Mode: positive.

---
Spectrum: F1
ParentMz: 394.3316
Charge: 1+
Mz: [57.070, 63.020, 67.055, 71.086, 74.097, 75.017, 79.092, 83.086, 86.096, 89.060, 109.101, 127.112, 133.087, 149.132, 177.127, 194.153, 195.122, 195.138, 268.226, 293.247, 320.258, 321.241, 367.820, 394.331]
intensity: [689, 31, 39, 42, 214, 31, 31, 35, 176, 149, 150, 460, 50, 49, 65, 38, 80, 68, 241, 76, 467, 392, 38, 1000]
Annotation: Best ion formula, uncertain: C24H44NO3+. RT 16.2 min.
Assigned peaks: 57.070 C4H9+; 67.055 C5H7+; 71.086 C5H11+; 74.097 C4H12N+; 83.086 C6H11+; 86.096 C5H12N+; 109.101 C8H13+; 127.112 C8H15O+; 149.132 C11H17+; 177.127 C12H17O+; 194.153 C12H20NO+; 195.138 C12H19O2+; 268.226 C16H30NO2+; 293.247 C19H33O2+; 320.258 C20H34NO2+ loss of C4H10O; 394.331 C24H44NO3+ precursor

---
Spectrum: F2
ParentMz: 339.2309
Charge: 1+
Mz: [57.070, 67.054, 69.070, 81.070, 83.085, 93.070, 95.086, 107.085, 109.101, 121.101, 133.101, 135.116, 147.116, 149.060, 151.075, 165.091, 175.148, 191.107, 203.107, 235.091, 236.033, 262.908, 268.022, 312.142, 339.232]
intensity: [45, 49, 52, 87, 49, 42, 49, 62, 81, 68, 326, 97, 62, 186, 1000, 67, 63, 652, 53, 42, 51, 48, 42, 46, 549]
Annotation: Best ion formula, uncertain: C23H31O2+. RT 16.2 min.
Assigned peaks: 57.070 C4H9+; 67.054 C5H7+; 69.070 C5H9+; 81.070 C6H9+; 83.085 C6H11+; 93.070 C7H9+; 95.086 C7H11+; 107.085 C8H11+; 109.101 C8H13+; 121.101 C9H13+; 133.101 C10H13+; 135.116 C10H15+; 147.116 C11H15+; 149.060 C9H9O2+; 151.075 C9H11O2+; 165.091 C10H13O2+; 175.148 C13H19+; 191.107 C12H15O2+; 203.107 C13H15O2+; 339.232 C23H31O2+ precursor

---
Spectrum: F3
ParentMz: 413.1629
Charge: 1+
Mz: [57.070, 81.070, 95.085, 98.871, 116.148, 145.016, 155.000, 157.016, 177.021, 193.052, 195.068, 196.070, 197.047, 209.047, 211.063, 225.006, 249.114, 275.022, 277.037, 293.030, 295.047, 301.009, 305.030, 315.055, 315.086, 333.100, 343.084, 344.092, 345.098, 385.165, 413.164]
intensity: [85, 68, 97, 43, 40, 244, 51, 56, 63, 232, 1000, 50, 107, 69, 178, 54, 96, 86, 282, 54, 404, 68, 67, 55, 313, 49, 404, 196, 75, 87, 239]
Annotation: Fragments with one fitting formula: 95.085 C7H11+, 81.070 C6H9+, 57.070 C4H9+. No formula scored well. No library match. RT 16.2 min.

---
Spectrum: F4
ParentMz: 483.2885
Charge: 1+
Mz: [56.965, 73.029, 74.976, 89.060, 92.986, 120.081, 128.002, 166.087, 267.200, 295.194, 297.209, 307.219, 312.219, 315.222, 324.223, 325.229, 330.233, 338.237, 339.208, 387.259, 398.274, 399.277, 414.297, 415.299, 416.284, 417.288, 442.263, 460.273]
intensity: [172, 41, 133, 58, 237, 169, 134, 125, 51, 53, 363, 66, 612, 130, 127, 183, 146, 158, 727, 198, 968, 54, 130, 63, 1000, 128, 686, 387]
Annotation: Fragments with one fitting formula: 120.081 C8H10N+, 89.060 C4H9O2+. Commonly read as 120.081 (phenylalanine immonium), though other structures fit. No formula scored well. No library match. RT 16.3 min.

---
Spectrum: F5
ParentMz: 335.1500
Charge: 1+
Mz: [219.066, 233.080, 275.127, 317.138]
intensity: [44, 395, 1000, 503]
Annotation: Ion C18H23O6+, likely [M+H]+ of C18H22O6; structure open. RT 16.0 min.
Assigned peaks: 219.066 C12H11O4+; 233.080 C13H13O4+; 275.127 C16H19O4+ loss of C2H4O2; 317.138 C18H21O5+ loss of H2O

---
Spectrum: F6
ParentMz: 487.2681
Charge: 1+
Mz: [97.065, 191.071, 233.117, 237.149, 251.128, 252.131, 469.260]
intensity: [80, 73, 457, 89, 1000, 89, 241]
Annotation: Best ion formula, uncertain: C28H39O7+. RT 16.1 min.
Assigned peaks: 97.065 C6H9O+; 191.071 C11H11O3+; 233.117 C14H17O3+; 237.149 C14H21O3+; 251.128 C14H19O4+; 469.260 C28H37O6+ loss of H2O

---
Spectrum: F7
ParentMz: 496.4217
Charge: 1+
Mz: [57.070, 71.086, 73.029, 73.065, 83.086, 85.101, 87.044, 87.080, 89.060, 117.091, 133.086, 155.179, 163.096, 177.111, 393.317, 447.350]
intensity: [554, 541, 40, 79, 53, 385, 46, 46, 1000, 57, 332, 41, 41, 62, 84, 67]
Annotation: Tentatively 3,6,9,12,15,18-Hexaoxadotriacontan-1-ol, CCCCCCCCCCCCCCOCCOCCOCCOCCOCCOCCO or a related isomer (C26H54O7, [M+NH4]+). Class: Organooxygen compounds. RT 16.0 min.
Assigned peaks: 57.070 C4H9+; 71.086 C5H11+; 73.029 C3H5O2+; 73.065 C4H9O+; 83.086 C6H11+; 85.101 C6H13+; 87.044 C4H7O2+; 87.080 C5H11O+; 117.091 C6H13O2+; 155.179 C11H23+; 163.096 C7H15O4+
Possible structures for C26H54O7 [M+NH4]+ (probability): 3,6,9,12,15,18-Hexaoxadotriacontan-1-ol, CCCCCCCCCCCCCCOCCOCCOCCOCCOCCOCCO: 0.57; other: 0.43

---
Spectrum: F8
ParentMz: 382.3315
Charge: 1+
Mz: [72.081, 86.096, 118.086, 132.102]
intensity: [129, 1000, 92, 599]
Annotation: Ion C23H44NO3+, likely [M+H]+ of C23H43NO3; structure open. Class: Carboxylic acids and derivatives. RT 16.3 min.
Assigned peaks: 72.081 C4H10N+; 86.096 C5H12N+; 118.086 C5H12NO2+; 132.102 C6H14NO2+

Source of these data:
Acquired on: Q-Exactive plus
Study design: Standard mixtures (NIH and NIST sets) were measured at several concentrations with different Q-Exactive LC-MS settings to develop the MassFuser tool. Blanks and a QC mix are included.
Preparation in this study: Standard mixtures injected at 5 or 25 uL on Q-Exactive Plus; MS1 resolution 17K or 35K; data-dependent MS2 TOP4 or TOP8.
Material: NIH standard mixture
Method: MS1 resolution 17K, TOP8
Dose: concentration level 1
Run type: standard
Study: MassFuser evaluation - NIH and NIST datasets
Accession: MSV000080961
